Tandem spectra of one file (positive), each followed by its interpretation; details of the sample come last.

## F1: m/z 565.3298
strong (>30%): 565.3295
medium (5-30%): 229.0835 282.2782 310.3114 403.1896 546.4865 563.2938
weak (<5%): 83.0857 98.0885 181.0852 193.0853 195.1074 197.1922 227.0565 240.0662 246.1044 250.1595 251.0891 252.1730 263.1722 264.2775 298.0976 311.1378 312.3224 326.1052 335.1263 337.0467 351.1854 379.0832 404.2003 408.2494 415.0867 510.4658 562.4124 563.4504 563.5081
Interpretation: Small ions: 83.0857 C6H11+. tR 12.5 min.

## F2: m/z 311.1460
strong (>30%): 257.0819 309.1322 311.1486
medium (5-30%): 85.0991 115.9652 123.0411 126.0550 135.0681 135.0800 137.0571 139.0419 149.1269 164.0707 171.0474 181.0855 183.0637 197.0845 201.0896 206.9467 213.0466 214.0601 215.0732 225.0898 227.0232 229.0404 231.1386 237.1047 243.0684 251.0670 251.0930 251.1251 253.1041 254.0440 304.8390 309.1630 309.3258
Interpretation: Tentative composition C14H24NaO6+. This scan alone may not settle the call. tR 12.5 min.

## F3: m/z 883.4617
strong (>30%): 883.4580 [C50H68NaO12+ precursor]
medium (5-30%): 270.9860 329.0288 [C16H9O8+] 605.2325 606.2422 [C32H39NaO10+•]
weak (<5%): 83.0861 [C6H11+] 119.0859 [C9H11+] 148.1126 162.0683 168.9514 175.9953 187.0375 [C9H8NaO3+] 207.1394 228.9754 230.9930 239.1030 246.1287 255.1149 264.2653 264.9973 286.9050 286.9836 288.9982 335.2590 [C21H35O3+] 354.1590 354.2771 540.4495 607.2281 614.6008 655.4860 880.5007 880.6327 880.8202 881.5097 881.6022 881.7796
Interpretation: Tentative composition C50H68NaO12+. tR 12.6 min.

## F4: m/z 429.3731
strong (>30%): 165.0910 [C10H13O2+] 429.3735 [C29H49O2+ precursor]
medium (5-30%): 149.0959 [C10H13O+] 163.1117 [C11H15O+] 177.0919 [C11H13O2+] 191.1073 [C12H15O2+] 205.1252
weak (<5%): 81.0692 83.0869 85.0996 109.1025 123.1192 137.0957 [C9H13O+] 139.0762 150.0979 165.0551 166.0937 167.0696 175.0767 175.1139 179.1069 186.1049 187.1105 189.1282 201.1262 203.1071 206.1260 219.1402 233.1536 247.1689 [C16H23O2+] 261.1823 275.2055 289.2242 303.2348 401.3452 427.2170
Interpretation: Ion C29H49O2+, likely [M+H]+ of C29H48O2; structure open. Class: Prenol lipids. tR 12.6 min.
Chance of each structure for C29H48O2 [M+H]+: 0.30 C=C(C)CCCC(C)CCCC(C)CCCC1(C)CCc2c(C)c(O)c(C)c(C)c2O1; 0.03 C=C(C)C(CCC(C)CCCC(C)C)CCC1(C)CCc2c(C)c(O)c(C)c(C)c2O1; 0.67 none of these

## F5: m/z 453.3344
strong (>30%): 187.0367 [C9H8NaO3+] 453.3345 [C28H46NaO3+ precursor]
medium (5-30%): 188.0398
weak (<5%): 205.0477 451.2341
Interpretation: Tentative composition C28H46NaO3+. tR 12.6 min.
Chance of each structure for C28H46O3 [M+Na]+: 0.11 Cc1c(O)cc2c(c1C=O)OC(C)(CCCC(C)CCCC(C)CCCC(C)C)CC2; 0.10 Cc1cc(O)c(C=O)c2c1OC(C)(CCCC(C)CCCC(C)CCCC(C)C)CC2; 0.06 CC(=O)c1c(O)ccc2c1OC(C)(CCCC(C)CCCC(C)CCCC(C)C)CC2; 0.04 CC(=O)c1cc2c(cc1O)OC(C)(CCCC(C)CCCC(C)CCCC(C)C)CC2; 0.69 none of these

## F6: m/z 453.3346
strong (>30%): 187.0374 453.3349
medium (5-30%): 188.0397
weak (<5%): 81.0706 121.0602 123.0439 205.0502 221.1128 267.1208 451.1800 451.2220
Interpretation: Ranked ion formulas (unconfirmed): C23H50O6P+ (score 0.28, explains 35%). tR 12.6 min.

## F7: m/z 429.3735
strong (>30%): 165.0919 [C10H13O2+] 429.3742 [C29H49O2+ precursor]
medium (5-30%): 149.0968 [C10H13O+] 163.1114 [C11H15O+] 166.0954 177.0926 205.1216 [C13H17O2+]
weak (<5%): 85.1042 95.0853 [C7H11+] 109.1017 121.1014 [C9H13+] 135.0796 [C9H11O+] 137.0562 151.0742 167.0705 173.0982 175.1135 176.0807 191.1066 [C12H15O2+] 201.1294 203.1364 209.0770 215.1387 217.1597 219.1393 220.1445 221.1174 233.1498 247.1689 [C16H23O2+] 275.1993 289.2162 [C19H29O2+] 303.2285 331.2653 359.2929 401.3373 427.2038
Interpretation: The ion is C29H49O2+. This scan alone may not settle the call. tR 12.6 min.

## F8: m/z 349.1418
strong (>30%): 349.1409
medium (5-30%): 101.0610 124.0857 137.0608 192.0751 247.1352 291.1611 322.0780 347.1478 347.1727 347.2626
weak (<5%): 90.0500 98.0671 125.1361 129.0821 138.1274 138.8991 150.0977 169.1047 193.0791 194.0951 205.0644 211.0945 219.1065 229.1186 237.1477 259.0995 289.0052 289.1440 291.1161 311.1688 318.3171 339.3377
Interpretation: Tentative composition C20H22NaO4+. This scan alone may not settle the call. tR 12.6 min.

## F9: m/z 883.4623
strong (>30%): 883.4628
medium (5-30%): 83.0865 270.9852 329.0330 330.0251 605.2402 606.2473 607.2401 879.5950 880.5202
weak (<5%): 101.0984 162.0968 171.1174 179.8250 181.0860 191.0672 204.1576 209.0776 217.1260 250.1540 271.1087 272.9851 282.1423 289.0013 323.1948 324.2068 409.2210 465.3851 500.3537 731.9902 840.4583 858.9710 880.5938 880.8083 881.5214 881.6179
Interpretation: Mass differences fit HNCO to 840.4583. Small ions: 171.1174 C13H15+. tR 12.6 min.

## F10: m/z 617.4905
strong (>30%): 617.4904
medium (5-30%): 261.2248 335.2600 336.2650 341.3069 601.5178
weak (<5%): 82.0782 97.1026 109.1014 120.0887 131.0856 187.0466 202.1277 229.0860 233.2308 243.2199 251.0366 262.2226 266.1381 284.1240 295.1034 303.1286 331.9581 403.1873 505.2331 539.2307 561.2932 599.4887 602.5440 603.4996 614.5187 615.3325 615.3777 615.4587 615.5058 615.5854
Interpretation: Small ions: 131.0856 C10H11+, 109.1014 C8H13+. tR 12.6 min.

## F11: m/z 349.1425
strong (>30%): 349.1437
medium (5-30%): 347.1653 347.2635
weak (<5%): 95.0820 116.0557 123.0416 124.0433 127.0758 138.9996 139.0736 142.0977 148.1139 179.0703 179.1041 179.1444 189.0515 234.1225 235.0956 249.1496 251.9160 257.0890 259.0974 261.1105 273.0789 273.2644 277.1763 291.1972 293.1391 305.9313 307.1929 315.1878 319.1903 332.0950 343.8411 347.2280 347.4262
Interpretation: Small ions: 142.0977 C6H12N3O+, 127.0758 C7H11O2+. tR 12.7 min.

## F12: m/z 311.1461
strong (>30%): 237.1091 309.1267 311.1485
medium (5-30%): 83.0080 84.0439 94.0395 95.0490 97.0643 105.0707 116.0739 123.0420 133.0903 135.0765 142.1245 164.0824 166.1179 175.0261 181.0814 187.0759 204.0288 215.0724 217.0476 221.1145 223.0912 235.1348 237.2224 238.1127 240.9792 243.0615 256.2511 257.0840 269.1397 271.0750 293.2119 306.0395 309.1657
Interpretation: Tentative composition C14H24NaO6+. This scan alone may not settle the call. tR 12.7 min.

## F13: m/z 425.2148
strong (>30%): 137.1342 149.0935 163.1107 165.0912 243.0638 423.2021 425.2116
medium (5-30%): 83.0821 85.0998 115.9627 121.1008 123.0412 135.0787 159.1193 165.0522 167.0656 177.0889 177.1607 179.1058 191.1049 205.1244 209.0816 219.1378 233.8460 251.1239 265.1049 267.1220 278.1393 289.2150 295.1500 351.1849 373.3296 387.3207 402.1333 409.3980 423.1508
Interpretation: Small ions: 165.0912 C10H13O2+, 121.1008 C9H13+. tR 12.7 min.

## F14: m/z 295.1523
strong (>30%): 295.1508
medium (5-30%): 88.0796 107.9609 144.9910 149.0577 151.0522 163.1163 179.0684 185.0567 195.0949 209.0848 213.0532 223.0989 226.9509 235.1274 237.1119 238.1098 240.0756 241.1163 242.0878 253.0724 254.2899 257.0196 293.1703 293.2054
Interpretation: Tentative composition C14H24NaO5+. This scan alone may not settle the call. tR 12.7 min.

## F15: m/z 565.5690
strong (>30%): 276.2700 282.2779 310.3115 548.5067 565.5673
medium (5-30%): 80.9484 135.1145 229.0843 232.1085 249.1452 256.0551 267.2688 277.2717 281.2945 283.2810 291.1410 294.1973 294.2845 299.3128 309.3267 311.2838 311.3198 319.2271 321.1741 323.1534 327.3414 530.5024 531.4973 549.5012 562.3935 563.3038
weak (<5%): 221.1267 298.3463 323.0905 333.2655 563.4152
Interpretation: Tentative composition C36H73N2O2+. This scan alone may not settle the call. tR 12.7 min.

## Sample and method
Source: Citrus sinensis
Acquired on: maXis 4G
Preparation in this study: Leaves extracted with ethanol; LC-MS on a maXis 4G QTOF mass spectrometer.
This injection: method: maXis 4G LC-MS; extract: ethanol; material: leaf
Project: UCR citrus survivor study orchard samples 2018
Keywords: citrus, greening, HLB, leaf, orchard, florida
